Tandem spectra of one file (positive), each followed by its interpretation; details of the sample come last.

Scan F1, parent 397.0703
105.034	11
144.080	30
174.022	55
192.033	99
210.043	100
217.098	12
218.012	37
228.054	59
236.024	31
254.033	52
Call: By mass alone: 144.080 C10H10N+. Candidate ion formulas, none certain: C16H17N2O8S+ 0.29. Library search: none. Eluted at 1.7 min.

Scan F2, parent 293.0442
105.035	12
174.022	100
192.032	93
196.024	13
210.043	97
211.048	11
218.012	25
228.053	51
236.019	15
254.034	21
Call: Losses from the precursor: C2H5NO2 to 218.012. Candidate ion formulas, none certain: C9H13N2O7S+ 0.19; C12H10ClN4O3+ 0.09. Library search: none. Eluted at 1.7 min.

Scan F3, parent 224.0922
122.059	12	C7H8NO+
131.007	6
147.041	5
164.070	100	C9H10NO2+
165.072	11
165.097	4
166.081	4
196.025	4
Call: Ion formula C11H14NO4+; adduct and structure open. A better scan would help confirm this. Confidence 0.98. Eluted at 2.4 min.

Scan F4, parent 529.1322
285.130	7
286.107	9
301.108	5	C17H17O5+
323.146	6
325.164	5
335.129	5
353.099	100
354.104	25
526.291	15
527.294	8
Call: Ion formula probably C24H26NaO12+. Confidence 0.57. Eluted at 3.3 min.

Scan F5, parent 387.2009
95.086	8	C7H11+
107.083	15
119.085	30	C9H11+
121.100	12	C9H13+
133.101	96	C10H13+
134.101	13
135.116	45	C10H15+
175.148	100	C13H19+
176.151	16
385.233	27
Call: Likely formula C19H30O8 ([M+H]+, ion C19H31O8+). Confidence 0.79. Eluted at 3.4 min.

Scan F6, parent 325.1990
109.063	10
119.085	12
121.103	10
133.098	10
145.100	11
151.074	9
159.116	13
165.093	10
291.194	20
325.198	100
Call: By mass alone: 119.085 C9H11+. Formula: undetermined. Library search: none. Eluted at 4.1 min.

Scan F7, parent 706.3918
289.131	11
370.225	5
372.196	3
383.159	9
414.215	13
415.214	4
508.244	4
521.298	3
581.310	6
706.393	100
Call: Formula: undetermined. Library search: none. Eluted at 4.5 min.

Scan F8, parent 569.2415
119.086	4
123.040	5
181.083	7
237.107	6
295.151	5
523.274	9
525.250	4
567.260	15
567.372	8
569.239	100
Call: Losses from the precursor: CO2 to 525.250. Formula: undetermined. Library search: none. Eluted at 6.7 min.

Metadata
Sample origin: Ceratotherium simum simum
MS platform: maXis
Preparation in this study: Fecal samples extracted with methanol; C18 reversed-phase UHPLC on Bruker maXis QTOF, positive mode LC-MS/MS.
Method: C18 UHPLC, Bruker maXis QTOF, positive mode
Material: feces
Extract: methanol
Data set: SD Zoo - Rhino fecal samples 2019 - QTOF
